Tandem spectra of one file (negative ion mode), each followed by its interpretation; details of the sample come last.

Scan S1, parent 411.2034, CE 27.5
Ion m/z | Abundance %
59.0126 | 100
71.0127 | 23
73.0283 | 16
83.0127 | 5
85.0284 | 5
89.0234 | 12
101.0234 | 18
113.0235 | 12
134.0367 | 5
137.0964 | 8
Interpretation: Formula candidates: C22H27N4O4-, score 0.25.

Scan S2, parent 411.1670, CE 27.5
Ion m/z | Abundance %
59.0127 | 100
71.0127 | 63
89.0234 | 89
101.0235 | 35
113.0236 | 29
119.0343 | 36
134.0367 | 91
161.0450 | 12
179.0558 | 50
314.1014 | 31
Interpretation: Formula candidates: C21H23N4O5-, score 0.19.

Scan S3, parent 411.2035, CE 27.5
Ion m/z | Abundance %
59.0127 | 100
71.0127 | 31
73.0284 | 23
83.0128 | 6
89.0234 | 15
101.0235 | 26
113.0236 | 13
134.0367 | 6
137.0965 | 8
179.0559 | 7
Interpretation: Formula candidates: C22H27N4O4-, score 0.35.

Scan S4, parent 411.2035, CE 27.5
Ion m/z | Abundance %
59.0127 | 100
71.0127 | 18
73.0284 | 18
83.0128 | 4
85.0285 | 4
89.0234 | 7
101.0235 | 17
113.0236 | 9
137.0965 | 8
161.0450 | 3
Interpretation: Formula candidates: C22H27N4O4-, score 0.48.

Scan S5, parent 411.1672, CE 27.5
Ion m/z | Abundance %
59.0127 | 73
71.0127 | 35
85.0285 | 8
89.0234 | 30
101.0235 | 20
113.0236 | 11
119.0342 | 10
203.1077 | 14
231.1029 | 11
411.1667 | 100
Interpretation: Formula candidates: C21H23N4O5-, score 0.47.

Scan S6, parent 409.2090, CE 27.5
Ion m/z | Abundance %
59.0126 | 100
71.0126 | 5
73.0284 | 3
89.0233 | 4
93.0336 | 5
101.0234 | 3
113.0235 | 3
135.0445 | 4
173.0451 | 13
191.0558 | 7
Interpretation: Formula candidates: C19H29N4O6-, score 0.19.

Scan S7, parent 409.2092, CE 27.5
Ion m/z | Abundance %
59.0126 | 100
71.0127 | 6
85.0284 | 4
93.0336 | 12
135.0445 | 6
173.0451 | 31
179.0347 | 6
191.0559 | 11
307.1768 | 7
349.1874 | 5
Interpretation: Formula candidates: C19H29N4O6-, score 0.14.

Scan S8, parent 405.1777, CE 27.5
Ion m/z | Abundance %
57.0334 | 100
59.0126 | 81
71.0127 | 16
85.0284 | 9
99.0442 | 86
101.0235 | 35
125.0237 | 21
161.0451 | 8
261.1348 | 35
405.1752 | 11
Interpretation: Formula candidates: C19H25N4O6-, score 0.36.

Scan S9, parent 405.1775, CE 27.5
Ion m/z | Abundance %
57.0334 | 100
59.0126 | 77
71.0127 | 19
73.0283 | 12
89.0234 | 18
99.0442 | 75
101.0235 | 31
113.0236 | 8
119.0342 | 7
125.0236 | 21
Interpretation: Formula candidates: C19H25N4O6-, score 0.13.

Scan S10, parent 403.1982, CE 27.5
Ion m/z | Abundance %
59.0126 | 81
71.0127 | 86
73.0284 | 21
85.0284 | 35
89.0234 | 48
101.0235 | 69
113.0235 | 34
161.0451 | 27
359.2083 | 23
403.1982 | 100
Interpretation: Neutral losses: CO2 to 359.2083. Formula candidates: C20H27N4O5-, score 0.12.

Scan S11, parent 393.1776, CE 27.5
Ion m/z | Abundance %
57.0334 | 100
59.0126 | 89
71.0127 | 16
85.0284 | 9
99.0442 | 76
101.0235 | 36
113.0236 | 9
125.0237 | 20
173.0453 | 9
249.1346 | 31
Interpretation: Formula candidates: C18H25N4O6-, score 0.28.

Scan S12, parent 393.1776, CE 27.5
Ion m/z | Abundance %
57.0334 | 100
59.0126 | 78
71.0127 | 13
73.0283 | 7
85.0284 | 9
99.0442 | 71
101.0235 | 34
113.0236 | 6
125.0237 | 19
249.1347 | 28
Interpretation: Formula candidates: C18H25N4O6-, score 0.28.

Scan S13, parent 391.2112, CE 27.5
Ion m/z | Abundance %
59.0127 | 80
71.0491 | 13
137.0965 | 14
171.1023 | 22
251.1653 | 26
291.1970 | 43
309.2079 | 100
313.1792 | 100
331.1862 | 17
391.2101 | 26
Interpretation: Likely metal adduct ion. Confidence 0.51.

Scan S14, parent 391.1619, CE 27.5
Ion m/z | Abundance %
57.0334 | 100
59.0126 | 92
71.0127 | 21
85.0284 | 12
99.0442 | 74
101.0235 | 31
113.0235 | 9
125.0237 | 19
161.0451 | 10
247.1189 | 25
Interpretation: Formula candidates: C18H23N4O6-, score 0.14.

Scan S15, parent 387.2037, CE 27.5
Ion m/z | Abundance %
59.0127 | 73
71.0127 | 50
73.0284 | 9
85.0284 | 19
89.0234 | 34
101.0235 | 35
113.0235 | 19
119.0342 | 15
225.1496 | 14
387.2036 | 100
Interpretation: Formula candidates: C20H27N4O4-, score 0.50. If right, neutral C20H28N4O4, [M-H]-.

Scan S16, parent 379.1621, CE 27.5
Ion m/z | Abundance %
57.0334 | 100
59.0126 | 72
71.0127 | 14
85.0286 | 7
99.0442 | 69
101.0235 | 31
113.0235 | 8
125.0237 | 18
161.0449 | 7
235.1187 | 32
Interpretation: Formula candidates: C17H23N4O6-, score 0.39.

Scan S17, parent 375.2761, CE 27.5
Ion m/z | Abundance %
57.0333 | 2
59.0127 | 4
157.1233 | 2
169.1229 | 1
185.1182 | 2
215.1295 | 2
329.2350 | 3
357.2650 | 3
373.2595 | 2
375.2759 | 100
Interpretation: Neutral losses: C2H6O to 329.2350.

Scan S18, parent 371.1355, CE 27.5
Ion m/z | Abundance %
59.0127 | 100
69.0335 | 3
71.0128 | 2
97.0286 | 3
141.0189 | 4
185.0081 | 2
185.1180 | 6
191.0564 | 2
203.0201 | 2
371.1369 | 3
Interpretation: Composition C17H23O9-; not identified further.

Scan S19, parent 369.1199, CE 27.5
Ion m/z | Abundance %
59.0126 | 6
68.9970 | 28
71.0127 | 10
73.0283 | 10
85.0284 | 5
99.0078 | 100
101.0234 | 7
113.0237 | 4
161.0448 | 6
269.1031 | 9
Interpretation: Formula candidates: C18H17N4O5-, score 0.11.

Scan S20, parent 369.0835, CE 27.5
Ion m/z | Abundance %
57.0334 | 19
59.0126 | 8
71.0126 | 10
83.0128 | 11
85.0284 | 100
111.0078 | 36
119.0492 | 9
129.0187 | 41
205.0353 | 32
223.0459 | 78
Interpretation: No confident match or formula.

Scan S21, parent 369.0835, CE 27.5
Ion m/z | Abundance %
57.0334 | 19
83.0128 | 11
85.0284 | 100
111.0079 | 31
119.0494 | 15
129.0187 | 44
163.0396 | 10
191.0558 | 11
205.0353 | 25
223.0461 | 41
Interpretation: Unknown.

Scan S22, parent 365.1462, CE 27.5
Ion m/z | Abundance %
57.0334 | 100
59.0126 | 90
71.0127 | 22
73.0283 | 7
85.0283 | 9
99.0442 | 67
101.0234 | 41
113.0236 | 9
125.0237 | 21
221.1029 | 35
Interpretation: Formula candidates: C16H21N4O6-, score 0.09.

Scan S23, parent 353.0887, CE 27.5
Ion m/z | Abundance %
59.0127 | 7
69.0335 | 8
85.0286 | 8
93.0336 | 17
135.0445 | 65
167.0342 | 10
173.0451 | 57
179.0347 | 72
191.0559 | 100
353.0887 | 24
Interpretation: Tentative composition C16H17O9-. The call may need more than this one scan. Confidence 0.53.
Assigned peaks: 353.0887: precursor | 191.0559: C7H11O6- | 179.0347: C9H7O4- | 173.0451: C7H9O5- | 135.0445: C8H7O2-

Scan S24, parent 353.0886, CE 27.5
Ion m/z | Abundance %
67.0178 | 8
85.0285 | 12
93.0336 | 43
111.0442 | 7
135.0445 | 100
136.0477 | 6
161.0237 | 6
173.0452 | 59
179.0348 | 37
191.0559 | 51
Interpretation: Tentative composition C16H17O9-. The call may need more than this one scan. Confidence 0.51.
Assigned peaks: 191.0559: C7H11O6- | 179.0348: C9H7O4- | 173.0452: C7H9O5- | 135.0445: C8H7O2-

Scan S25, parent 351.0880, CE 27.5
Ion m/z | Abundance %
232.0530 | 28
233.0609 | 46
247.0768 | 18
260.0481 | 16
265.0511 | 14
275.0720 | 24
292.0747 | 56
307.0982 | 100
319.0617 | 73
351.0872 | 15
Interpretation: Ion C20H15O6-, likely [M-H]- of C20H16O6; structure open. Confidence 0.79.
Assigned peaks: 351.0872: precursor | 319.0617: C19H11O5- (loss of CH4O) | 307.0982: C19H15O4- (loss of CO2) | 292.0747: C18H12O4-• | 275.0720: C18H11O3- (loss of C2H4O3) | 265.0511: C16H9O4- (loss of C4H6O2) | 247.0768: C17H11O2- | 233.0609: C16H9O2-

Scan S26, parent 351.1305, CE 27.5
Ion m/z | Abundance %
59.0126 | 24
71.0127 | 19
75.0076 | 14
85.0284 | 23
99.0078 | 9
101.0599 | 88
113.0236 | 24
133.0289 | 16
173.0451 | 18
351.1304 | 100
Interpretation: Formula candidates: C15H19N4O6-, score 0.27.

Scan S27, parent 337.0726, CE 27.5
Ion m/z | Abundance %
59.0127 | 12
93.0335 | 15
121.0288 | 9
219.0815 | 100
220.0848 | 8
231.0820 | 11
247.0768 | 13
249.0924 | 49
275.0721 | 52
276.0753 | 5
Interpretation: Tentative composition C19H13O6-. Confidence 0.61.
Assigned peaks: 275.0721: C18H11O3- (loss of CH2O3) | 249.0924: C17H13O2- (loss of C2O4) | 247.0768: C17H11O2- (loss of C2H2O4) | 231.0820: C17H11O- | 219.0815: C16H11O- | 121.0288: C7H5O2-

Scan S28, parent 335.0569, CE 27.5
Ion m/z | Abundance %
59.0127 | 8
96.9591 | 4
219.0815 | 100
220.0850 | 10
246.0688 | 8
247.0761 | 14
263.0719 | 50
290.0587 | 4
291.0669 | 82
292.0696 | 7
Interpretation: Ion C19H11O6-, likely [M-H]- of C19H12O6; structure open. Confidence 0.79.
Assigned peaks: 291.0669: C18H11O4- (loss of CO2) | 263.0719: C17H11O3- (loss of C2O3) | 247.0761: C17H11O2- (loss of C2O4) | 219.0815: C16H11O-
Possible structures for C19H12O6 [M-H]- (probability): CC(C)(c1ccc2c(c1)C(=O)OC2=O)c1ccc2c(c1)C(=O)OC2=O: 0.21 | O=C1OC(C(=O)O)c2cc(O)c(O)c3c(-c4ccccc4)ccc1c23: 0.07 | O=C(O)Cc1c(-c2ccccc2)c2cc3c(cc2oc1=O)C(=O)OC3: 0.06 | none of these: 0.66

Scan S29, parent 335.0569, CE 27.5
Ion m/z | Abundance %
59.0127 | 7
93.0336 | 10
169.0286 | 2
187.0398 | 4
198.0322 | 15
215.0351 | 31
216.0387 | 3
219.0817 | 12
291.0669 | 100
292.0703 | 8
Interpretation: Tentative composition C19H11O6-. Confidence 0.61.
Assigned peaks: 291.0669: C18H11O4- (loss of CO2) | 219.0817: C16H11O- | 215.0351: C12H7O4- | 187.0398: C11H7O3-

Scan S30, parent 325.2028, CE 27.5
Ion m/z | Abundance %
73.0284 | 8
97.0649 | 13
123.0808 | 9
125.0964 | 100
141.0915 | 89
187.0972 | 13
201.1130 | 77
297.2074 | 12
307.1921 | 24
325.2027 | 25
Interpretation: Ion C18H29O5-, likely [M-H]- of C18H30O5; structure open. Confidence 0.99.
Assigned peaks: 325.2027: precursor | 307.1921: C18H27O4- (loss of H2O) | 297.2074: C17H29O4- (loss of CO) | 201.1130: C10H17O4- | 187.0972: C9H15O4- | 141.0915: C8H13O2-

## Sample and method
Study organism: Musa balbisiana
MS platform: Q Exactive
Project: Reference metabolome of Musa balbisiana, several tissues, redundant spectra removed
